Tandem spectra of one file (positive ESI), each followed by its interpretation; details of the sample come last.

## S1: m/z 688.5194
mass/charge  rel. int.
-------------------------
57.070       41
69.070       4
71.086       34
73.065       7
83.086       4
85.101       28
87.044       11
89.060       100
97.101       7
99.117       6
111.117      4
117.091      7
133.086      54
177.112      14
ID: [M+NH4]+ of C34H70O12; a weak lead is CCCCCCCCCCCCOCCOCCOCCOCCOCCOCCOCCOCCOCCOCCOCCO or something close to it. Elutes at 6.6 min.
Possible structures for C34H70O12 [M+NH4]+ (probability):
  CCCCCCCCCCCCOCCOCCOCCOCCOCCOCCOCCOCCOCCOCCOCCO 57%
  other 43%
Peak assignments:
  m/z 177.112 C8H17O4+
  m/z 133.086 C6H13O3+
  m/z 117.091 C6H13O2+
  m/z 111.117 C8H15+
  m/z 99.117 C7H15+
  m/z 97.101 C7H13+
  m/z 89.060 C4H9O2+
  m/z 87.044 C4H7O2+
  m/z 85.101 C6H13+
  m/z 73.065 C4H9O+
  m/z 71.086 C5H11+
  m/z 69.070 C5H9+
  m/z 57.070 C4H9+

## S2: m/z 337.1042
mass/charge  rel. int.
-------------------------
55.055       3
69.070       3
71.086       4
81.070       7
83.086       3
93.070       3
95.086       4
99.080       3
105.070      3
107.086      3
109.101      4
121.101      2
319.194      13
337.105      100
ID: Tentative composition C18H18NaO5+. Elutes at 6.6 min.
Peak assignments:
  m/z 337.105 precursor
  m/z 121.101 C9H13+
  m/z 109.101 C8H13+
  m/z 107.086 C8H11+
  m/z 105.070 C8H9+
  m/z 99.080 C6H11O+
  m/z 95.086 C7H11+
  m/z 93.070 C7H9+
  m/z 83.086 C6H11+
  m/z 81.070 C6H9+
  m/z 71.086 C5H11+
  m/z 69.070 C5H9+
  m/z 55.055 C4H7+

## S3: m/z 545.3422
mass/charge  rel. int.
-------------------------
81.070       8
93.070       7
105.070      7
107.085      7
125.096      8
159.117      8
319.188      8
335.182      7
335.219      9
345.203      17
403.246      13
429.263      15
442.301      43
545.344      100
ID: By mass alone: 159.117 C12H15+, 125.096 C8H13O+, 107.085 C8H11+, 105.070 C8H9+, 93.070 C7H9+, 81.070 C6H9+. No confident formula. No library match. Elutes at 6.5 min.

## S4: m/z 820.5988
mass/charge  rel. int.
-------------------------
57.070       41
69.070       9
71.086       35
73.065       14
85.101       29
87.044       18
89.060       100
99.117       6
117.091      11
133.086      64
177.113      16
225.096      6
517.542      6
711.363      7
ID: Ion C40H86NO15+, likely [M+NH4]+ of C40H82O15; structure open. Elutes at 6.6 min.
Possible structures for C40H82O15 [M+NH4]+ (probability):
  CCCCCCCCCCCCOCCOCCOCCOCCOCCOCCOCCOCCOCCOCCOCCOCCOCCOCCO 30%
  other 70%
Peak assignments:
  m/z 225.096 C8H17O7+
  m/z 177.113 C8H17O4+
  m/z 133.086 C6H13O3+
  m/z 117.091 C6H13O2+
  m/z 99.117 C7H15+
  m/z 89.060 C4H9O2+
  m/z 87.044 C4H7O2+
  m/z 85.101 C6H13+
  m/z 73.065 C4H9O+
  m/z 71.086 C5H11+
  m/z 69.070 C5H9+
  m/z 57.070 C4H9+

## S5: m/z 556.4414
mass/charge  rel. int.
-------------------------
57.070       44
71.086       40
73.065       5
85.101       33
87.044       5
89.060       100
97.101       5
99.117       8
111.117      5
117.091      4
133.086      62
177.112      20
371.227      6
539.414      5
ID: [M+NH4]+ of C28H58O9; probably Octaethylene glycol monododecyl ether, CCCCCCCCCCCCOCCOCCOCCOCCOCCOCCOCCOCCO or a near isomer. Elutes at 6.7 min.
Possible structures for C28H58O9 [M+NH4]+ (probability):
  Octaethylene glycol monododecyl ether, CCCCCCCCCCCCOCCOCCOCCOCCOCCOCCOCCOCCO 74%
  other 26%
Peak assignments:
  m/z 539.414 C28H59O9+ (NH3 lost)
  m/z 371.227 C16H35O9+ (C12H27N lost)
  m/z 177.112 C8H17O4+
  m/z 133.086 C6H13O3+
  m/z 117.091 C6H13O2+
  m/z 111.117 C8H15+
  m/z 99.117 C7H15+
  m/z 97.101 C7H13+
  m/z 89.060 C4H9O2+
  m/z 87.044 C4H7O2+
  m/z 85.101 C6H13+
  m/z 73.065 C4H9O+
  m/z 71.086 C5H11+
  m/z 57.070 C4H9+

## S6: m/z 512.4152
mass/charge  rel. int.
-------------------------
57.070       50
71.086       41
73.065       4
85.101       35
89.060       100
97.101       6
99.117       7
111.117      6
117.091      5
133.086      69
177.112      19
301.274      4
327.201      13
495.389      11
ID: [M+NH4]+ of C26H54O8; a weak lead is Dodecylheptaglycol, CCCCCCCCCCCCOCCOCCOCCOCCOCCOCCOCCO or something close to it. Elutes at 6.7 min.
Possible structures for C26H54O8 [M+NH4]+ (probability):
  Dodecylheptaglycol, CCCCCCCCCCCCOCCOCCOCCOCCOCCOCCOCCO 54%
  other 46%
Peak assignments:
  m/z 495.389 C26H55O8+ (NH3 lost)
  m/z 327.201 C14H31O8+ (C12H27N lost)
  m/z 177.112 C8H17O4+
  m/z 133.086 C6H13O3+
  m/z 117.091 C6H13O2+
  m/z 111.117 C8H15+
  m/z 99.117 C7H15+
  m/z 97.101 C7H13+
  m/z 89.060 C4H9O2+
  m/z 85.101 C6H13+
  m/z 71.086 C5H11+
  m/z 57.070 C4H9+

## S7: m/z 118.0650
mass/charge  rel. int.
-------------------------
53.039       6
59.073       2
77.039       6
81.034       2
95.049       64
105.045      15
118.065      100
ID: Tentative composition C8H8N+. Elutes at 6.5 min.

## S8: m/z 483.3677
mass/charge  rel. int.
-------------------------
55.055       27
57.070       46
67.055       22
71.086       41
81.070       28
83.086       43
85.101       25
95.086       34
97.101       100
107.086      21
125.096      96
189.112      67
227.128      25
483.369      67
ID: Tentative formulas, best first: C28H51O6+, score 0.81. If right, neutral C28H50O6, [M+H]+. Under C28H51O6+: fragments: 227.128 C12H19O4+, 189.112 C9H17O4+, 125.096 C8H13O+, 107.086 C8H11+, 97.101 C7H13+, 95.086 C7H11+, 85.101 C6H13+, 83.086 C6H11+, 81.070 C6H9+, 71.086 C5H11+, 67.055 C5H7+, 57.070 C4H9+, 55.055 C4H7+. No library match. Elutes at 6.6 min.

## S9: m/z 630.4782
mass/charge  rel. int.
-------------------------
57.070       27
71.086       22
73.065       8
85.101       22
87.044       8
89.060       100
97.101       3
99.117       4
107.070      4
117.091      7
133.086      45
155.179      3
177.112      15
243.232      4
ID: [M+NH4]+ of C31H64O11; a weak lead is CCCCCCCCCCCOCCOCCOCCOCCOCCOCCOCCOCCOCCOCCO or something close to it. Elutes at 6.7 min.
Possible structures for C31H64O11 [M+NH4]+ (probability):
  CCCCCCCCCCCOCCOCCOCCOCCOCCOCCOCCOCCOCCOCCO 61%
  other 39%
Peak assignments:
  m/z 177.112 C8H17O4+
  m/z 133.086 C6H13O3+
  m/z 117.091 C6H13O2+
  m/z 89.060 C4H9O2+
  m/z 87.044 C4H7O2+
  m/z 85.101 C6H13+
  m/z 73.065 C4H9O+
  m/z 71.086 C5H11+
  m/z 57.070 C4H9+

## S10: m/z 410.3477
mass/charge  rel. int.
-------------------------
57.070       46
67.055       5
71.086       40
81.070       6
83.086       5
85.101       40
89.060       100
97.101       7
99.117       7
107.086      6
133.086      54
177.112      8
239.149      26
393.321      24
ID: [M+NH4]+ of C21H44O6; a weak lead is 2-[2-[2-[2-(2-undecoxyethoxy)ethoxy]ethoxy]ethoxy]ethanol, CCCCCCCCCCCOCCOCCOCCOCCOCCO or something close to it. Elutes at 6.5 min.
Possible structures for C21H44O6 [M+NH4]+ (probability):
  2-[2-[2-[2-(2-undecoxyethoxy)ethoxy]ethoxy]ethoxy]ethanol, CCCCCCCCCCCOCCOCCOCCOCCOCCO 57%
  CC(C)CCCCCCCCOCCOCCOCCOCCOCCO 6%
  CCCCCCCC(C)CCOCCOCCOCCOCCOCCO 5%
  CCC(C)CCCCCCCOCCOCCOCCOCCOCCO 5%
  other 27%
Peak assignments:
  m/z 393.321 C21H45O6+ (NH3 lost)
  m/z 239.149 C10H23O6+ (C11H25N lost)
  m/z 107.086 C8H11+
  m/z 99.117 C7H15+
  m/z 97.101 C7H13+
  m/z 85.101 C6H13+
  m/z 83.086 C6H11+
  m/z 81.070 C6H9+
  m/z 71.086 C5H11+
  m/z 67.055 C5H7+
  m/z 57.070 C4H9+

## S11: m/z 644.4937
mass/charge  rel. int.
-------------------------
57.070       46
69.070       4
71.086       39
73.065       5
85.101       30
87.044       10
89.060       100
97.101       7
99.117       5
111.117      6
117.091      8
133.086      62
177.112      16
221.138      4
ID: [M+NH4]+ of C32H66O11; a weak lead is CCCCCCCCCCCCOCCOCCOCCOCCOCCOCCOCCOCCOCCOCCO or something close to it. Class: Organooxygen compounds. Elutes at 6.6 min.
Possible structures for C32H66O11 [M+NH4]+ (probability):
  CCCCCCCCCCCCOCCOCCOCCOCCOCCOCCOCCOCCOCCOCCO 54%
  other 46%
Peak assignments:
  m/z 177.112 C8H17O4+
  m/z 133.086 C6H13O3+
  m/z 117.091 C6H13O2+
  m/z 111.117 C8H15+
  m/z 99.117 C7H15+
  m/z 97.101 C7H13+
  m/z 89.060 C4H9O2+
  m/z 87.044 C4H7O2+
  m/z 85.101 C6H13+
  m/z 73.065 C4H9O+
  m/z 71.086 C5H11+
  m/z 57.070 C4H9+

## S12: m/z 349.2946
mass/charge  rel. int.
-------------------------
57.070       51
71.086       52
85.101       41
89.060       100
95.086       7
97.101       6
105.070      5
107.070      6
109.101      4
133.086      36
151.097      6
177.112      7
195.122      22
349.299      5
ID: [M+H]+ of C19H40O5; probably 2-[2-[2-(2-undecoxyethoxy)ethoxy]ethoxy]ethanol, CCCCCCCCCCCOCCOCCOCCOCCO or a near isomer. Class: Organooxygen compounds. Elutes at 6.5 min.
Possible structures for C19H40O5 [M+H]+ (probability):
  2-[2-[2-(2-undecoxyethoxy)ethoxy]ethoxy]ethanol, CCCCCCCCCCCOCCOCCOCCOCCO 71%
  other 29%
Peak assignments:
  m/z 349.299 precursor
  m/z 195.122 C8H19O5+ (C11H22 lost)
  m/z 151.097 C6H15O4+ (C13H26O lost)
  m/z 109.101 C8H13+
  m/z 107.070 C4H11O3+
  m/z 105.070 C8H9+
  m/z 97.101 C7H13+
  m/z 95.086 C7H11+
  m/z 85.101 C6H13+
  m/z 71.086 C5H11+
  m/z 57.070 C4H9+

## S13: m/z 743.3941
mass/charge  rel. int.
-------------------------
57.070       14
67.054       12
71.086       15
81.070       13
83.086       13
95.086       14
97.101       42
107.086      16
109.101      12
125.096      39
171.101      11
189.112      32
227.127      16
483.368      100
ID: Tentatively the lipid PI 25:1;O2 (C34H63O15P, [M+H]+). Elutes at 6.6 min.
Peak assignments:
  m/z 483.368 C28H51O6+
  m/z 227.127 C12H19O4+
  m/z 189.112 C9H17O4+
  m/z 171.101 C9H15O3+
  m/z 125.096 C8H13O+
  m/z 109.101 C8H13+
  m/z 107.086 C8H11+
  m/z 97.101 C7H13+
  m/z 95.086 C7H11+
  m/z 83.086 C6H11+
  m/z 81.070 C6H9+
  m/z 71.086 C5H11+
  m/z 67.054 C5H7+
  m/z 57.070 C4H9+

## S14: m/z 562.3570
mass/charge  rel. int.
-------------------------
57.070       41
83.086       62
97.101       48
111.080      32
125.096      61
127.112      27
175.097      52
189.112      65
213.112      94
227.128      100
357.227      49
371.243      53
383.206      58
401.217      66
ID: Tentative composition C28H52NO10+. Elutes at 6.6 min.
Peak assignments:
  m/z 401.217 C20H33O8+ (C8H19NO2 lost)
  m/z 371.243 C20H35O6+ (C8H17NO4 lost)
  m/z 357.227 C19H33O6+
  m/z 227.128 C12H19O4+
  m/z 213.112 C11H17O4+
  m/z 189.112 C9H17O4+
  m/z 175.097 C8H15O4+
  m/z 127.112 C8H15O+
  m/z 125.096 C8H13O+
  m/z 111.080 C7H11O+
  m/z 97.101 C7H13+
  m/z 83.086 C6H11+
  m/z 57.070 C4H9+

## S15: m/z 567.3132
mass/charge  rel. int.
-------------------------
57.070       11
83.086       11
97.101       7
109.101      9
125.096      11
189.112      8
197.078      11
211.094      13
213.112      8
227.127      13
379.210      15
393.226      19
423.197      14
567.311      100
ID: Tentative composition C28H48NaO10+. Elutes at 6.6 min.
Peak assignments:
  m/z 567.311 precursor
  m/z 393.226 C20H34NaO6+ (C8H14O4 lost)
  m/z 379.210 C19H32NaO6+ (C9H16O4 lost)
  m/z 227.127 C12H19O4+
  m/z 213.112 C11H17O4+
  m/z 211.094 C9H16NaO4+
  m/z 197.078 C8H14NaO4+
  m/z 189.112 C9H17O4+
  m/z 125.096 C8H13O+
  m/z 109.101 C8H13+
  m/z 97.101 C7H13+
  m/z 83.086 C6H11+
  m/z 57.070 C4H9+

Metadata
Source given for the study: environmental samples
Acquired on: Q Exactive
Method: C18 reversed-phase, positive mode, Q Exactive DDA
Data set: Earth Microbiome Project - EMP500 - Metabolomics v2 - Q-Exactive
